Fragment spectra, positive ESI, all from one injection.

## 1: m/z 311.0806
92.049 : 12 [C6H6N+] / 108.044 : 27 [C6H6NO+] / 110.059 : 3 / 127.049 : 4 /
131.001 : 5 / 141.053 : 3 / 149.010 : 4 / 149.058 : 2 /
154.061 : 8 [C6H8N3O2+] / 155.068 : 5 / 156.011 : 42 [C6H6NO2S+] / 156.076 : 100 [C6H10N3O2+] /
157.014 : 5 / 157.080 : 7 / 167.021 : 3 / 173.057 : 7 /
218.022 : 9 [C6H8N3O4S+] / 230.078 : 6 / 245.103 : 14 [C12H13N4O2+] / 246.105 : 2 /
311.082 : 24 [C12H15N4O4S+ (precursor)]
Interpretation: [M+H]+ of C12H14N4O4S, probably Sulfadimethoxine, COc1cc(NS(=O)(=O)c2ccc(N)cc2)nc(OC)n1. tR 4.3 min.
Candidates for C12H14N4O4S [M+H]+, with the chance of each: Sulfadimethoxine, COc1cc(NS(=O)(=O)c2ccc(N)cc2)nc(OC)n1 (0.79) | sulphamoprine, COc1cc(OC)nc(NS(=O)(=O)c2ccc(N)cc2)n1 (0.09) | Sulfadoxine, COc1ncnc(NS(=O)(=O)c2ccc(N)cc2)c1OC (0.05) | something else (0.07)

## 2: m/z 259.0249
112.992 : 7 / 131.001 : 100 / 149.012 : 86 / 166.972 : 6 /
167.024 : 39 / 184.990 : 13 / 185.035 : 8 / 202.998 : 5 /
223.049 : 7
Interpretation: Likely metal adduct ion. tR 5.0 min.

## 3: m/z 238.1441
109.064 : 3 / 121.091 : 3 / 131.003 : 5 / 136.112 : 24 [C9H14N+] /
148.075 : 20 [C9H10NO+] / 150.128 : 5 [C10H16N+] / 164.979 : 3 / 178.122 : 100 [C11H16NO+] /
179.126 : 8 / 238.140 : 9 [C13H20NO3+ (precursor)]
Interpretation: C13H20NO3+; most likely C13H19NO3 as [M+H]+. No structure assigned. tR 5.4 min.

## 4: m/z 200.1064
79.054 : 2 / 80.050 : 3 / 91.051 : 2 / 93.019 : 2 /
106.065 : 19 [C7H8N+] / 107.072 : 20 [C7H9N+•] / 108.044 : 16 [C6H6NO+] / 109.052 : 100 [C6H7NO+•] /
110.056 : 9 / 167.074 : 2 / 185.081 : 8 / 198.092 : 7 /
200.105 : 24 [C13H14NO+ (precursor)]
Interpretation: [M+H]+ of C13H13NO; a weak lead is 3-(4-methylanilino)phenol, Cc1ccc(Nc2cccc(O)c2)cc1 or something close to it. tR 5.6 min.

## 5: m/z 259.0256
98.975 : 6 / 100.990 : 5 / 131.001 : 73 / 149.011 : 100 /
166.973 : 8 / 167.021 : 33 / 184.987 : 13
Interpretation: Likely metal adduct ion. tR 5.6 min.

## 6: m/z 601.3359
98.983 : 3 / 123.118 : 2 / 155.009 : 13 [C3H8O5P+] / 173.019 : 4 /
261.037 : 4 / 267.268 : 2 / 335.073 : 4 [C9H20O11P+] / 341.305 : 100 [C21H41O3+] /
342.308 : 24 / 343.306 : 3 / 421.269 : 3
Interpretation: Probably LPI 18:0, C27H53O12P, as [M+H]+. tR 7.4 min.

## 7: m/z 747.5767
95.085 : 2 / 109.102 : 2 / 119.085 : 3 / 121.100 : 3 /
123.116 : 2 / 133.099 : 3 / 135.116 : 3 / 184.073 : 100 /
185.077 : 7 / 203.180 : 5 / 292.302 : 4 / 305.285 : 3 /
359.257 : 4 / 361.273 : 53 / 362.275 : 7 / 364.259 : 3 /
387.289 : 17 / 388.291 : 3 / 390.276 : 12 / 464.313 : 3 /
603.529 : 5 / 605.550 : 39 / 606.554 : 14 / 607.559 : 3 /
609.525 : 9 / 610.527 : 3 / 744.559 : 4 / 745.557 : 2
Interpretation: Formula candidates: C43H80NaO8+ 0.11. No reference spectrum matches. tR 9.9 min.

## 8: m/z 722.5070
97.065 : 11 [C6H9O+] / 109.102 : 9 [C8H13+] / 120.966 : 32 / 121.100 : 12 /
145.996 : 10 / 147.120 : 9 / 164.008 : 62 [C2H8NNaO4P+] / 184.072 : 100 /
185.076 : 13 / 203.182 : 9 / 279.268 : 37 [C19H35O+] / 280.267 : 14 /
330.276 : 10 [C20H37NNaO+] / 337.274 : 78 [C21H37O3+] / 338.272 : 14 / 361.274 : 94 [C23H37O3+] /
362.279 : 21 / 364.263 : 14 [C25H34NO+] / 439.226 : 17 / 559.506 : 22 /
560.515 : 11 / 581.492 : 11 / 583.502 : 14 [C37H68NaO3+] / 585.522 : 27 [C37H70NaO3+] /
679.467 : 82 [C37H69NaO7P+] / 680.477 : 32 / 720.600 : 10 / 722.509 : 88 [C39H74NNaO7P+ (precursor)]
Interpretation: Ion formula probably C39H74NNaO7P+. tR 10.0 min.

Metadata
Source given for the study: food metagenome
Instrument: maXis
Run details: material: Pork_roast_shoulder_raw
Data set: Qemistree Food data set with inputs
